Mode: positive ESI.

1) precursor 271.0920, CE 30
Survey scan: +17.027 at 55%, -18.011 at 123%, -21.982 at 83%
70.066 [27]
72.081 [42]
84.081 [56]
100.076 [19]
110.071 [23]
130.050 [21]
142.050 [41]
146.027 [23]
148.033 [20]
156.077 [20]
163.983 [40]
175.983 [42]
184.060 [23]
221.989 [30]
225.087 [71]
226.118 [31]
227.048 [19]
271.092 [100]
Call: Best ion formula, uncertain: C11H15N2O6+. Another ion of the same compound would help confirm this. Observed at 8.9 min.
Peaks:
70.066 = C4H8N+
72.081 = C4H10N+
84.081 = C5H10N+
100.076 = C5H10NO+
130.050 = C5H8NO3+
142.050 = C6H8NO3+
184.060 = C8H10NO4+ loss of C3H5NO2
225.087 = C10H13N2O4+ loss of CH2O2
271.092 = C11H15N2O6+ precursor

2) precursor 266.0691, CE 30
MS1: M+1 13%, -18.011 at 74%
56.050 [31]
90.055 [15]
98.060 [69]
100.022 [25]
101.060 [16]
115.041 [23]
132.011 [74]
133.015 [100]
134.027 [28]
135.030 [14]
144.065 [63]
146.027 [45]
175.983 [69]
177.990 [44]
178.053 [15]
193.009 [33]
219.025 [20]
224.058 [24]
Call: Ion C9H16NO6S+, likely [M+H]+ of C9H15NO6S; structure open. Class: Carboxylic acids and derivatives. Observed at 8.9 min.
Peaks:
56.050 = C3H6N+
90.055 = C3H8NO2+
98.060 = C5H8NO+
100.022 = C4H6NS+
101.060 = C5H9O2+
115.041 = C8H5N+•
132.011 = C4H6NO2S+
134.027 = C4H8NO2S+
144.065 = C6H10NO3+
146.027 = C5H8NO2S+
178.053 = C6H12NO3S+ loss of C3H4O3
224.058 = C7H14NO5S+ loss of C2H2O

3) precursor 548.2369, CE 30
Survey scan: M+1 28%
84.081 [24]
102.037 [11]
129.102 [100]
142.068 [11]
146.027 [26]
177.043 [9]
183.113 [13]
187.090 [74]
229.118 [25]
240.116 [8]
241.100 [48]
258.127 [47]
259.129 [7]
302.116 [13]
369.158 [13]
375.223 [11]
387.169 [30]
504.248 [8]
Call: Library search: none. Formula candidates: C31H35FN3O3S+ (97% of fragment height). Small ions: 84.081 C5H10N+. Observed at 8.9 min.

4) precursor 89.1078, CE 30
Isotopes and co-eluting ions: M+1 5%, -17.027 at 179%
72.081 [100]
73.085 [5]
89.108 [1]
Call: Ion C4H13N2+, likely [M+H]+ of C4H12N2; structure open. Class: Organonitrogen compounds. Observed at 8.9 min.
Ranked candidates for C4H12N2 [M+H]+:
Putrescine, NCCCCN: 0.45
not listed: 0.55
Peaks:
72.081 = C4H10N+ loss of NH3
89.108 = C4H13N2+ precursor

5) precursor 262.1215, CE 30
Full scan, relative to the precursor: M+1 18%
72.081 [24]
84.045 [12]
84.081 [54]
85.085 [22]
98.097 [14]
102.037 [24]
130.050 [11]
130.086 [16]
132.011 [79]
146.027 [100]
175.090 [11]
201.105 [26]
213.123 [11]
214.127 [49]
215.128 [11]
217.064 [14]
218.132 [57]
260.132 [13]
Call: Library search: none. Formula candidates: C10H20N3O3S+ (81% of fragment height). Precursor loses CO2 to 218.132, C2H7N to 217.064. Small ions: 130.050 C5H8NO3+, 98.097 C6H12N+, 84.081 C5H10N+, 84.045 C4H6NO+, 72.081 C4H10N+. Observed at 8.9 min.

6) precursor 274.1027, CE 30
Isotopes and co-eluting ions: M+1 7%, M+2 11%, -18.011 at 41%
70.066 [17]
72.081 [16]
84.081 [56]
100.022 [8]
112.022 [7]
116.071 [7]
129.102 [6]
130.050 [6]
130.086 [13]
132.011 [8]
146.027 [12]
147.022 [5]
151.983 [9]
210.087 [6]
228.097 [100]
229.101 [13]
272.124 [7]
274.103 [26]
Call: Composition C10H16N3O6+; not identified further. A better scan would help confirm this. Observed at 8.9 min.
Peaks:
70.066 = C4H8N+
72.081 = C4H10N+
84.081 = C5H10N+
116.071 = C5H10NO2+
129.102 = C6H13N2O+
130.050 = C5H8NO3+
130.086 = C6H12NO2+
210.087 = C9H12N3O3+ loss of CH2O2 + H2O
228.097 = C9H14N3O4+ loss of CH2O2
274.103 = C10H16N3O6+ precursor

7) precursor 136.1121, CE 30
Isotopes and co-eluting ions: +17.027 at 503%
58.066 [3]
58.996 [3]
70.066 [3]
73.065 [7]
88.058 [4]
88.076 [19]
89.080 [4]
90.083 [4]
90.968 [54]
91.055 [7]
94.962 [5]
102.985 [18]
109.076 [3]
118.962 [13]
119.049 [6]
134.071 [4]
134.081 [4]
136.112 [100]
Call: Best ion formula, uncertain: C9H14N+. Observed at 8.9 min.

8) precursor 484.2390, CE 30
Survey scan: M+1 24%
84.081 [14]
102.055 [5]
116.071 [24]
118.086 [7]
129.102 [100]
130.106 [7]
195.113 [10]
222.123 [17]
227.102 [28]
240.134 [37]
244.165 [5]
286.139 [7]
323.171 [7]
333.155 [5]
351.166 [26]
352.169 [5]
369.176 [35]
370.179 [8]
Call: Ion C21H34N5O8+, likely [M+H]+ of C21H33N5O8; structure open. Observed at 8.9 min.
Ranked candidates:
NCCCCC(NC(=O)C1CCC(=O)N1)C(=O)NC(CCC(=O)O)C(=O)N1CCCC1C(=O)O as [M+H]+ (in silico): 0.07
NCCCCC(NC(=O)C(N)CCC(=O)O)C(=O)NC(CCC(=O)O)C(=O)N1CCCC1C(=O)O as [M+H-H2O]+ (in silico): 0.05
not listed: 0.88
Peaks:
84.081 = C5H10N+
102.055 = C4H8NO2+
116.071 = C5H10NO2+
118.086 = C5H12NO2+
129.102 = C6H13N2O+
195.113 = C10H15N2O2+
222.123 = C11H16N3O2+
227.102 = C10H15N2O4+
240.134 = C11H18N3O3+
244.165 = C11H22N3O3+
286.139 = C12H20N3O5+
351.166 = C16H23N4O5+
369.176 = C16H25N4O6+

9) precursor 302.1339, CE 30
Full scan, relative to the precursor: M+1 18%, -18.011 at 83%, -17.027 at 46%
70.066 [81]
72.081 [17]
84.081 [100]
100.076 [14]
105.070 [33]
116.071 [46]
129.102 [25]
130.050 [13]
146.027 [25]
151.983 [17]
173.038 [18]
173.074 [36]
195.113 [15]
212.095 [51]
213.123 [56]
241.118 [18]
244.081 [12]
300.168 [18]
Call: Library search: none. Formula candidates: C12H20N3O6+ (67% of fragment height). The first would be C12H19N3O6 as [M+H]+. If C12H20N3O6+: main product ions: 244.081 C10H14NO6+, 241.118 C11H17N2O4+, 213.123 C10H17N2O3+, 195.113 C10H15N2O2+, 130.050 C5H8NO3+, 129.102 C6H13N2O+, 116.071 C5H10NO2+, 105.070 C8H9+, 100.076 C5H10NO+, 84.081 C5H10N+, 72.081 C4H10N+, 70.066 C4H8N+. Observed at 8.9 min.

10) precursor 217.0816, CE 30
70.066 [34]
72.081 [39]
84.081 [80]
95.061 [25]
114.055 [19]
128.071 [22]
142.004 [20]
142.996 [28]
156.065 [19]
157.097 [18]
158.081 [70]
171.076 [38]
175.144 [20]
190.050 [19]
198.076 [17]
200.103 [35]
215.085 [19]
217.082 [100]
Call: Ion C8H13N2O5+, likely [M+H]+ of C8H12N2O5; structure open. The spectrum may be mixed. Observed at 8.9 min.
Peaks:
70.066 = C4H8N+
72.081 = C4H10N+
84.081 = C5H10N+
95.061 = C5H7N2+
114.055 = C5H8NO2+
128.071 = C6H10NO2+ loss of C2H3NO3
156.065 = C7H10NO3+ loss of CH3NO2
158.081 = C7H12NO3+ loss of CHNO2
171.076 = C7H11N2O3+ loss of CH2O2
217.082 = C8H13N2O5+ precursor

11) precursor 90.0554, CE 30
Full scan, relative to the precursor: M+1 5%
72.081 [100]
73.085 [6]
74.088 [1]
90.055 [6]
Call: Composition C3H8NO2+; not identified further. Much of the strong signal is not assigned to this ion. Observed at 8.9 min.

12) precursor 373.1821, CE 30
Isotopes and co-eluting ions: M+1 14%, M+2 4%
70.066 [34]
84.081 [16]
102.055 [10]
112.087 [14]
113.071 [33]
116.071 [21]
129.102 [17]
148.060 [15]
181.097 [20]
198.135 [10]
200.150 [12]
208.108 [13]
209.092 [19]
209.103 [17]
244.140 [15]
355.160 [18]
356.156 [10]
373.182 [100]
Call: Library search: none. Formula candidates: C14H25N6O6+ (94% of fragment height). Precursor loses NH3 to 356.156, C5H7NO3 to 244.140. Small ions: 116.071 C5H10NO2+, 113.071 C5H9N2O+, 102.055 C4H8NO2+, 84.081 C5H10N+, 70.066 C4H8N+. Observed at 9.0 min.

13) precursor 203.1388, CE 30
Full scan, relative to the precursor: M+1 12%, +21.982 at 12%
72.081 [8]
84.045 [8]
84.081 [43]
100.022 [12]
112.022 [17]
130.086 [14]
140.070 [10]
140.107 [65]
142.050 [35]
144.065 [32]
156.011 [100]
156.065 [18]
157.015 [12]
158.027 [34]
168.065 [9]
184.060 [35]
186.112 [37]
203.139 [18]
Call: Composition C9H19N2O3+; not identified further. Much of the strong signal is not assigned to this ion. Observed at 9.0 min.

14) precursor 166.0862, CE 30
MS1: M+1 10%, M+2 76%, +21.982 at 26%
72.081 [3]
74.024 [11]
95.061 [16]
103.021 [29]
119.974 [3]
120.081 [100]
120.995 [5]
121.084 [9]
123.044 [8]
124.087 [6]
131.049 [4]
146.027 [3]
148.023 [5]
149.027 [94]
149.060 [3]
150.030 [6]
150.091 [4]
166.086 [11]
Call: Composition C9H12NO2+; not identified further. Much of the strong signal is not assigned to this ion. Observed at 9.0 min.

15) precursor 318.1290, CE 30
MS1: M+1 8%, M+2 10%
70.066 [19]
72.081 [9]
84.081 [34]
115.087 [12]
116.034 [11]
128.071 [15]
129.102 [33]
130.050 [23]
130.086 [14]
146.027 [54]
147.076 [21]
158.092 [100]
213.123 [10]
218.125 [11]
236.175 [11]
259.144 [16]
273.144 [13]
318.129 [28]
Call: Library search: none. Formula: undetermined. Small ions: 158.092 C6H12N3O2+, 147.076 C5H11N2O3+, 130.050 C5H8NO3+, 116.034 C4H6NO3+, 115.087 C5H11N2O+, 84.081 C5H10N+, 72.081 C4H10N+, 70.066 C4H8N+. Observed at 9.0 min.

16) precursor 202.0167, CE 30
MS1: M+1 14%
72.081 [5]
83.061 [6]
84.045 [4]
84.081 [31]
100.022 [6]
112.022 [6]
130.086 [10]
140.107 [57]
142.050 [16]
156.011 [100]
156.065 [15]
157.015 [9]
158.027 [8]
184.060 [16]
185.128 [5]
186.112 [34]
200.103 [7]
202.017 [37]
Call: Ion C7H8NO4S+, likely [M+H]+ of C7H7NO4S; structure open. Much of the strong signal is not assigned to this ion. Observed at 9.0 min.

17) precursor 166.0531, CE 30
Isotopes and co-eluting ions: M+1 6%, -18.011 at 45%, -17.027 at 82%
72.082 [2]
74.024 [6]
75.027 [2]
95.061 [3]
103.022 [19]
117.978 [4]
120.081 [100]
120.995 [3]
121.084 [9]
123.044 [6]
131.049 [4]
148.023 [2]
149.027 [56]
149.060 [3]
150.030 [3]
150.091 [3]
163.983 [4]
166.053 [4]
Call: Best ion formula, uncertain: C5H12NO3S+. Another ion of the same compound would help confirm this. Much of the strong signal is not assigned to this ion. Observed at 9.0 min.

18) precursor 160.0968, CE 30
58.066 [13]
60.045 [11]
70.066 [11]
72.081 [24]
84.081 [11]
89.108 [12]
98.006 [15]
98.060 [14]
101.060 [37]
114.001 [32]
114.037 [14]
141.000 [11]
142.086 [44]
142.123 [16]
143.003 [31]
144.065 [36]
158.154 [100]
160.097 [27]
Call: Best ion formula, uncertain: C7H14NO3+. The spectrum may be mixed. Observed at 9.0 min.

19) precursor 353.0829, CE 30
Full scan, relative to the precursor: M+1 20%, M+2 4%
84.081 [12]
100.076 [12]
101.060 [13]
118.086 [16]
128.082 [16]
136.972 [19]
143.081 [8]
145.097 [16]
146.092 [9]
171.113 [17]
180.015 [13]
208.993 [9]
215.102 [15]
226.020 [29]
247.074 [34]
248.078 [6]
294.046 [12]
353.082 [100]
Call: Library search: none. Formula candidates: C12H21N2O6S2+ (90% of fragment height). Small ions: 146.092 C5H12N3O2+, 145.097 C6H13N2O2+, 143.081 C6H11N2O2+, 128.082 C5H10N3O+, 118.086 C5H12NO2+, 101.060 C5H9O2+, 100.076 C5H10NO+, 84.081 C5H10N+. Observed at 9.0 min.

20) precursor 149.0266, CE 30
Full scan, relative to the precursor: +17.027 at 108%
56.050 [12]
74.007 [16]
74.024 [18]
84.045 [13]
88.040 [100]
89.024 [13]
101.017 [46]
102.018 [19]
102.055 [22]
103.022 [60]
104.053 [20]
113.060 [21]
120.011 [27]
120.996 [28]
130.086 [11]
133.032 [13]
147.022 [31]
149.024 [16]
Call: Ion C5H9O3S+, likely [M+H]+ of C5H8O3S; structure open. Much of the strong signal is not assigned to this ion. Observed at 9.0 min.

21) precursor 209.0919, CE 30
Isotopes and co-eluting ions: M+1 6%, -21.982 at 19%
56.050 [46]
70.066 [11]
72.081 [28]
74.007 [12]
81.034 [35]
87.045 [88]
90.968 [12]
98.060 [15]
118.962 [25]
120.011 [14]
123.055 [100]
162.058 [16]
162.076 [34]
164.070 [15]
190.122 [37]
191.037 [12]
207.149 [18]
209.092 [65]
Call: Best ion formula, uncertain: C10H13N2O3+. Observed at 9.0 min.
Ranked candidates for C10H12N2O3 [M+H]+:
Allobarbital, C=CCC1(CC=C)C(=O)NC(=O)NC1=O: 0.34
not listed: 0.66
Peaks:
56.050 = C3H6N+
70.066 = C4H8N+
72.081 = C4H10N+
81.034 = C5H5O+
87.045 = C4H7O2+
98.060 = C5H8NO+
123.055 = C6H7N2O+ loss of C4H6O2
164.070 = C9H10NO2+ loss of CH3NO
209.092 = C10H13N2O3+ precursor

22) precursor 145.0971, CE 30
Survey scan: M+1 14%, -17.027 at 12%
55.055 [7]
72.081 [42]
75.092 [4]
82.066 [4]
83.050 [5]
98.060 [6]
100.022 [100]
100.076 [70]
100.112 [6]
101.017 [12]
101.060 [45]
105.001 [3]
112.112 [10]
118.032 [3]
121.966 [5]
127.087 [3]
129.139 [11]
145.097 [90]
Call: Ion C6H13N2O2+, likely [M+H]+ of C6H12N2O2; structure open. Observed at 9.0 min.
Ranked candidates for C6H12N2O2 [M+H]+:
NCCCCNC(=O)C=O (in silico): 0.12
not listed: 0.88
Peaks:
55.055 = C4H7+ loss of C2H6N2O2
72.081 = C4H10N+ loss of C2H3NO2
75.092 = C3H11N2+ loss of C3H2O2
82.066 = C5H8N+ loss of CH5NO2
83.050 = C5H7O+ loss of CH6N2O
98.060 = C5H8NO+ loss of CH5NO
100.076 = C5H10NO+ loss of CH3NO
101.060 = C5H9O2+ loss of CH4N2
145.097 = C6H13N2O2+ precursor

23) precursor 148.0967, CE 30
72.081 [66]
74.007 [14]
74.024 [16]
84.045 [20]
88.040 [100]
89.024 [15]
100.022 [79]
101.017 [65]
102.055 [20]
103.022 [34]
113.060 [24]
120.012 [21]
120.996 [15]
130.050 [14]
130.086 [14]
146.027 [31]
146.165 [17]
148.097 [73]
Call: Composition C6H14NO3+; not identified further. The spectrum may be mixed. Observed at 9.0 min.

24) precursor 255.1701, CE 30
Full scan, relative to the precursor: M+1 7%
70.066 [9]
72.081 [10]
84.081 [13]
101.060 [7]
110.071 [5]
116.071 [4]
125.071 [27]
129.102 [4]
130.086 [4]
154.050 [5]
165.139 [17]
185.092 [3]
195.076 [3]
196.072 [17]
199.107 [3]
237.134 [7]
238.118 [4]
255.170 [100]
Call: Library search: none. Formula: undetermined. Precursor loses C4H8 to 199.107. Small ions: 165.139 C10H17N2+, 116.071 C5H10NO2+, 84.081 C5H10N+, 72.081 C4H10N+, 70.066 C4H8N+. Observed at 9.1 min.

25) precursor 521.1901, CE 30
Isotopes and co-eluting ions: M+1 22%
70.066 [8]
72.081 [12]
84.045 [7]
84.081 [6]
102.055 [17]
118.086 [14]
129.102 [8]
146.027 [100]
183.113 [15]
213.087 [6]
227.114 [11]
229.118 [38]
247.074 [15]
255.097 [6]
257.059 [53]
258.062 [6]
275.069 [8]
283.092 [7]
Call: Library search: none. Formula: undetermined. Small ions: 118.086 C5H12NO2+, 102.055 C4H8NO2+, 84.081 C5H10N+, 84.045 C4H6NO+, 72.081 C4H10N+, 70.066 C4H8N+. Observed at 9.1 min.

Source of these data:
Organism or sample type: Mus musculus gut microbiota
Instrument: Thermo Q Exactive Orbitrap
Study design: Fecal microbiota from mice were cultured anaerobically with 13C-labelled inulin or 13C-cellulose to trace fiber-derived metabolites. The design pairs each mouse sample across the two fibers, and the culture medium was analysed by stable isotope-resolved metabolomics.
Sample metadata: dose: 4 g/L; method: HILIC positive mode; time: 24 h; treatment: 13C-cellulose; material: culture medium of fecal microbiota
Data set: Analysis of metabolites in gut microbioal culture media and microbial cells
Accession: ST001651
